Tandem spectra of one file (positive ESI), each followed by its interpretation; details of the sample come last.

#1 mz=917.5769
| 465.2289 | 2 |
| 479.2448 | 7 |
| 480.2510 | 4 |
| 493.2604 | 4 |
| 501.2290 | 2 |
| 503.2457 | 3 |
| 517.2219 | 5 |
| 518.2261 | 3 |
| 519.2362 | 4 |
| 523.2341 | 2 |
| 537.2510 | 5 | <C32H33N4O4+>
| 538.2535 | 2 |
| 547.2318 | 4 |
| 551.2656 | 100 | <C33H35N4O4+>
| 552.2705 | 61 | <C30H38N3O7+>
| 553.2750 | 13 |
| 579.2607 | 5 | <C34H35N4O5+>
| 580.2631 | 2 |
| 607.2553 | 6 | <C35H35N4O6+>
| 621.2726 | 5 | <C36H37N4O6+>
| 622.2765 | 3 |
| 638.2755 | 3 |
| 639.2819 | 21 | <C36H39N4O7+>
| 640.2843 | 10 |
| 830.5712 | 4 |
| 831.5690 | 3 |
| 917.5759 | 9 | <C56H77N4O7+ (precursor)>
ID: Best ion formula, uncertain: C56H77N4O7+. (p = 0.68). RT 5.7 min.
Chance of each structure for C56H76N4O7 [M+H]+: 0.17 C=Cc1c(C)c2cc3nc(c4c5nc(cc6[nH]c(cc1[nH]2)c(C)c6CC)C(C)=C5C(=O)OC4(OC)C(=O)OC)C(CCC(=O)OCC=C(C)CCCC(C)CCCC(C)CCCC(C)C)C3C; 0.06 C=Cc1c2[nH]c(c1C)C=C1N=C(C(=C(O)C(=O)OC)C3=NC(=CC4=NC(=C2)C(C)=C4CC)C(C)=C3C(=O)OC)C(CCC(=O)OCC=C(C)CCCC(C)CCCC(C)CCCC(C)C)C1C; 0.77 something else

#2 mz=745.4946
| 79.0544 | 8 | <C6H7+>
| 81.0700 | 19 | <C6H9+>
| 83.0857 | 11 | <C6H11+>
| 85.1013 | 12 | <C6H13+>
| 89.0598 | 12 |
| 91.0550 | 3 |
| 93.0699 | 10 | <C7H9+>
| 95.0856 | 25 | <C7H11+>
| 97.1022 | 6 |
| 107.0856 | 8 | <C8H11+>
| 109.1011 | 11 | <C8H13+>
| 117.0919 | 4 | <C6H13O2+>
| 119.0862 | 3 |
| 121.1013 | 10 | <C9H13+>
| 123.1180 | 6 |
| 133.0860 | 9 |
| 133.1027 | 4 |
| 135.1186 | 6 |
| 149.1332 | 2 |
| 184.0731 | 8 |
| 195.0029 | 100 | <C3H9NaO6P+>
| 196.0088 | 4 |
| 313.2739 | 9 | <C19H37O3+>
| 447.3536 | 4 |
| 551.5137 | 5 |
| 552.5156 | 2 |
| 573.4879 | 34 |
| 574.4918 | 20 |
| 575.4980 | 8 |
| 589.4948 | 6 | <C34H70O5P+>
| 635.4731 | 5 |
ID: Likely formula C38H75O10P ([M+Na]+, ion C38H75NaO10P+). A better scan would help confirm this. (p = 0.71). RT 5.7 min.

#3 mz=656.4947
| 83.0863 | 9 | <C6H11+>
| 85.1022 | 26 | <C6H13+>
| 87.0448 | 10 | <C4H7O2+>
| 89.0598 | 100 | <C4H9O2+>
| 90.0642 | 6 |
| 91.9028 | 4 |
| 95.0862 | 7 | <C7H11+>
| 99.1179 | 5 |
| 117.0562 | 5 |
| 117.0924 | 19 |
| 133.0860 | 66 | <C6H13O3+>
| 134.0906 | 6 |
| 143.9440 | 5 |
| 177.1146 | 22 | <C11H15NO+•>
| 205.1102 | 18 | <C12H15NO2+•>
| 226.7751 | 4 |
| 266.2599 | 5 |
| 352.3241 | 7 |
| 415.2610 | 6 |
| 426.8824 | 4 |
| 447.3517 | 6 |
| 448.2395 | 6 |
| 656.5016 | 14 | <C33H70NO11+ (precursor)>
ID: Best ion formula, uncertain: C33H70NO11+. (p = 0.83). RT 5.8 min.

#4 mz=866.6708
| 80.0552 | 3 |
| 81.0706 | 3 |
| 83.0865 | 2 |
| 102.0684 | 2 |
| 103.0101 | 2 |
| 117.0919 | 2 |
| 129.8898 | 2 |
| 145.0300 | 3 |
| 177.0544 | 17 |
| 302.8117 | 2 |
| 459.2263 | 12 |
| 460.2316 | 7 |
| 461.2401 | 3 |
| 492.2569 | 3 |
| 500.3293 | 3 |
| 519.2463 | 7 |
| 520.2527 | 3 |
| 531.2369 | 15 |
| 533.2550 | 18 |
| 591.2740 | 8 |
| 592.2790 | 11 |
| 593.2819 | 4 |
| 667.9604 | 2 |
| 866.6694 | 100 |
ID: The ion is C48H93NNaO10+. This ion alone may not settle the call. RT 5.8 min.

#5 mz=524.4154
| 85.1013 | 18 | <C6H13+>
| 89.0598 | 100 |
| 90.0638 | 3 |
| 97.1020 | 4 | <C7H13+>
| 133.0860 | 59 |
| 134.0900 | 2 |
| 177.1149 | 16 |
| 239.1504 | 2 |
| 283.1752 | 31 | <C12H27O7+>
| 284.1817 | 4 |
| 285.2835 | 3 |
| 287.3391 | 2 |
| 381.3324 | 3 |
| 479.4027 | 11 |
| 480.4034 | 5 |
| 505.5530 | 2 |
ID: Likely formula C27H54O8 ([M+NH4]+, ion C27H58NO8+). (p = 0.74). RT 5.8 min.

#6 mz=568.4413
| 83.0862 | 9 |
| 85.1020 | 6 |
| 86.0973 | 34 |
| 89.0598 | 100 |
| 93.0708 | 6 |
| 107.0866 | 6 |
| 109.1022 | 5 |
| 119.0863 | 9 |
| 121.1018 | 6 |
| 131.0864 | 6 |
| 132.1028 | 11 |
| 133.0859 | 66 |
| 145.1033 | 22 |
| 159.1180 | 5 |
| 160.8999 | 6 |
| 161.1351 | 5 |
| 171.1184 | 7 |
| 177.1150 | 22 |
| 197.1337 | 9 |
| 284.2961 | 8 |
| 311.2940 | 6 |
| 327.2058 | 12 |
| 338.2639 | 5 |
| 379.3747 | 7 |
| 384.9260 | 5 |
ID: Low-mass fragments fit 132.1028 C6H14NO2+, 131.0864 C10H11+, 121.1018 C9H13+, 119.0863 C9H11+, 93.0708 C7H9+, 89.0598 C4H9O2+, 86.0973 C5H12N+, 85.1020 C6H13+, 83.0862 C6H11+. Possible markers: 89.0598 (polyethylene glycol unit), 86.0973 (leucine or isoleucine immonium). RT 5.8 min.

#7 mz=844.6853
| 79.0544 | 10 | <C6H7+>
| 81.0700 | 28 | <C6H9+>
| 83.0865 | 12 | <C6H11+>
| 91.0542 | 8 | <C7H7+>
| 93.0709 | 13 | <C7H9+>
| 95.0855 | 27 | <C7H11+>
| 97.1022 | 8 | <C7H13+>
| 105.0710 | 8 |
| 107.0855 | 11 | <C8H11+>
| 109.1013 | 16 | <C8H13+>
| 119.0855 | 13 | <C9H11+>
| 121.1011 | 13 | <C9H13+>
| 123.1184 | 8 |
| 133.1013 | 13 | <C10H13+>
| 135.1184 | 7 |
| 147.1187 | 7 |
| 197.0809 | 26 | <C10H13O4+>
| 245.2263 | 10 | <C18H29+>
| 250.2533 | 6 | <C17H32N+>
| 262.2527 | 74 | <C18H32N+>
| 263.2385 | 6 | <C18H31O+>
| 263.2598 | 16 |
| 280.2632 | 60 | <C18H34NO+>
| 281.2671 | 11 |
| 298.2733 | 23 | <C18H36NO2+>
| 299.2819 | 6 |
| 384.3836 | 8 | <C24H50NO2+>
| 565.2397 | 7 |
| 566.2571 | 6 |
| 646.6122 | 18 | <C42H80NO3+>
| 647.6144 | 11 | <C46H79O+>
| 664.6238 | 100 | <C42H82NO4+>
| 665.6266 | 53 | <C46H81O2+>
| 666.6304 | 13 |
| 682.6354 | 25 | <C42H84NO5+>
| 683.6360 | 13 | <C46H83O3+>
ID: A weak lead: HexCer 42:1;O4, C48H93NO10, [M+H]+. (p = 0.61). RT 5.8 min.

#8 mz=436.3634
| 85.1021 | 12 | <C6H13+>
| 86.1054 | 2 |
| 89.0598 | 100 |
| 90.0641 | 5 |
| 107.0714 | 8 |
| 133.0860 | 49 |
| 151.0986 | 9 |
| 177.1127 | 10 |
| 195.1228 | 67 | <C8H19O5+>
| 196.1293 | 8 |
| 205.1102 | 6 |
| 223.1218 | 8 |
| 239.1526 | 3 |
| 391.3416 | 23 | <C22H47O5+ (loss of CH3NO)>
| 392.3527 | 8 |
ID: Likely formula C23H46O6 ([M+NH4]+, ion C23H50NO6+). Class: Carboxylic acids and derivatives. (p = 0.81). RT 5.8 min.
Chance of each structure for C23H46O6 [M+NH4]+: 0.14 CCCCCCCCCCCCCCOCCOCCOCCOCCOC=O (in silico); 0.86 something else

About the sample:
Organism: Zea mays with Bacillus subtilis
MS platform: Q-Exactive
Preparation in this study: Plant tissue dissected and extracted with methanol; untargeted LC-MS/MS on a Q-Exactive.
Material: corn plant tissue
Treatment: Bacillus subtilis inoculation
Extract: methanol
Title: Corn-Bacillus Interaction V
MassIVE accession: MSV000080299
